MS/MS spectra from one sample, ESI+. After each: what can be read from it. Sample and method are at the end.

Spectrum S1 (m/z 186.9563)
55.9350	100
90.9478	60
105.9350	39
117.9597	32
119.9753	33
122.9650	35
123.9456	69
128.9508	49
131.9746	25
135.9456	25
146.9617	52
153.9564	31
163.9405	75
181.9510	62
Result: Likely inorganic or metal-containing ion. Elutes at 11.9 min.

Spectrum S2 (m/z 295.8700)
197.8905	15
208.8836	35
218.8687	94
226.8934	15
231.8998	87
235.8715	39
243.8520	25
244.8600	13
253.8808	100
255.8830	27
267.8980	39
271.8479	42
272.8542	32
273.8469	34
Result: Likely inorganic or metal-containing ion. Elutes at 11.9 min.

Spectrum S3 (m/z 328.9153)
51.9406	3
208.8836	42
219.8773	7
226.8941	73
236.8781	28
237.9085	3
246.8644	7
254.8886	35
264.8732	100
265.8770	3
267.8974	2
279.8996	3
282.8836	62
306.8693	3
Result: Likely inorganic or metal-containing ion. Elutes at 11.9 min.

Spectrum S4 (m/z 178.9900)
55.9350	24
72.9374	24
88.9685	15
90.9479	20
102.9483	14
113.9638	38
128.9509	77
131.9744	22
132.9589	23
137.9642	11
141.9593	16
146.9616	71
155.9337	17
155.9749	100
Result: Likely inorganic or metal-containing ion. Elutes at 11.9 min.

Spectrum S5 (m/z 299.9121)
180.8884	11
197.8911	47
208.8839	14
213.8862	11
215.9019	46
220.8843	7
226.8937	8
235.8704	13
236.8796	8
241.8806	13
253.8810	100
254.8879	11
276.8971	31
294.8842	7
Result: Likely inorganic or metal-containing ion. Elutes at 12.0 min.

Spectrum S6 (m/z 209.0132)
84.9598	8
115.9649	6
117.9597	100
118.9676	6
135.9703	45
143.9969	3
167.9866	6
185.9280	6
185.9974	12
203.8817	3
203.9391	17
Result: Likely inorganic or metal-containing ion. Elutes at 12.0 min.

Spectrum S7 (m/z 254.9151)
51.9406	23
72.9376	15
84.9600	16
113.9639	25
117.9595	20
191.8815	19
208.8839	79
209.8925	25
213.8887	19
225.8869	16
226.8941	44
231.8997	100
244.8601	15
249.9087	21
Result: Likely inorganic or metal-containing ion. Elutes at 12.0 min.

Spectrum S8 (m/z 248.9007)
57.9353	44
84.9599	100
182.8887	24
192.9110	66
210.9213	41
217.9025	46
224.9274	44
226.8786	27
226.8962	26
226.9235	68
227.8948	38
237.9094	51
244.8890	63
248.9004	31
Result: Likely inorganic or metal-containing ion. Elutes at 12.0 min.

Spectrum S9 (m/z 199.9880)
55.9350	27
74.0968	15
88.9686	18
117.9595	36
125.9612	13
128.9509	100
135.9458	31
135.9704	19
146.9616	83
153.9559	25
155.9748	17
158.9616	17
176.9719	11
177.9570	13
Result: Likely inorganic or metal-containing ion. Elutes at 12.0 min.

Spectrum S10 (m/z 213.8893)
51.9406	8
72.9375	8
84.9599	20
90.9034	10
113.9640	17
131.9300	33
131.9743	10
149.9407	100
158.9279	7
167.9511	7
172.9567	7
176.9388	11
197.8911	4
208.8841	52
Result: Likely inorganic or metal-containing ion. Elutes at 12.0 min.

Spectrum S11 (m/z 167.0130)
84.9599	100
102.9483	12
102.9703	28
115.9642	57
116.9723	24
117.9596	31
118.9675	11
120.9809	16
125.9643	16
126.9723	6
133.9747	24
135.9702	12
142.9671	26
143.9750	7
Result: Likely inorganic or metal-containing ion. Elutes at 12.0 min.

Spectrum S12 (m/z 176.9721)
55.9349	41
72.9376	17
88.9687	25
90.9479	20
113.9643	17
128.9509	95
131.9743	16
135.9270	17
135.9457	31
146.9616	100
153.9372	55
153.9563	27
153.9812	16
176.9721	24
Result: Likely inorganic or metal-containing ion. Elutes at 12.0 min.

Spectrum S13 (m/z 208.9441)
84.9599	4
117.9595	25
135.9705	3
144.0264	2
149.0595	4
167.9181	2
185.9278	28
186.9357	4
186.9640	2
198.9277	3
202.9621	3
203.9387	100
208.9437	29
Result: Likely inorganic or metal-containing ion. Elutes at 12.1 min.

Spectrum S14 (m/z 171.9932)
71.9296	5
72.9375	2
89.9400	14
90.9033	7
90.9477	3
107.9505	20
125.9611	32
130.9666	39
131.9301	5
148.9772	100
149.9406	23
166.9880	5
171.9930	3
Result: Likely inorganic or metal-containing ion. Elutes at 12.1 min.

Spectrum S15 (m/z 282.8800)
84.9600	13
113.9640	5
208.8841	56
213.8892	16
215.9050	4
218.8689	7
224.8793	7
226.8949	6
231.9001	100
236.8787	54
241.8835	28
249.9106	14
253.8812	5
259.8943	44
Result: Likely inorganic or metal-containing ion. Elutes at 12.1 min.

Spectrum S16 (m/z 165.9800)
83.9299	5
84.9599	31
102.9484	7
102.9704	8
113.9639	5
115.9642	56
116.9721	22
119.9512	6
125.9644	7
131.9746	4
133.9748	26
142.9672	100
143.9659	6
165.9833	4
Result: Likely inorganic or metal-containing ion. Elutes at 12.1 min.

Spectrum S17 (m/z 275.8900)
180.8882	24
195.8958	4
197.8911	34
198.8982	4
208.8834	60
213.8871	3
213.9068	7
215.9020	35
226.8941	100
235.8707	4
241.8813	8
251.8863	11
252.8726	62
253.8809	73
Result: Likely inorganic or metal-containing ion. Elutes at 12.3 min.

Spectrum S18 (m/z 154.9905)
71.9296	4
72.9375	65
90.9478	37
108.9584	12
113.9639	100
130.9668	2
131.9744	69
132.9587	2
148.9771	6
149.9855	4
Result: Likely inorganic or metal-containing ion. Elutes at 12.4 min.

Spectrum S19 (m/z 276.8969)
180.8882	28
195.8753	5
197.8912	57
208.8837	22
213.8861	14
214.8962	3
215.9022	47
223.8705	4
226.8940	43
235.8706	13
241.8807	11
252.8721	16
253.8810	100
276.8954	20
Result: Likely inorganic or metal-containing ion. Elutes at 12.4 min.

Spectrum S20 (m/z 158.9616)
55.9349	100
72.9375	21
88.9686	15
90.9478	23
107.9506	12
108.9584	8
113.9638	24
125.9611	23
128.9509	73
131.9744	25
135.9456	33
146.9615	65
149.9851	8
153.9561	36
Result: Likely inorganic or metal-containing ion. Elutes at 12.4 min.

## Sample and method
Source: Mus musculus
Mass spectrometer: Q Exactive
Study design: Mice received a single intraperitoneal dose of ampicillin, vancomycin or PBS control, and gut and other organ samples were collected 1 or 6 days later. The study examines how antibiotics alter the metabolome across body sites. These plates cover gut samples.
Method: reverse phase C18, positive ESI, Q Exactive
Extract: methanol-water (1:1)
Material: caecum
Project: ABX 3D Mouse Plates 1-16
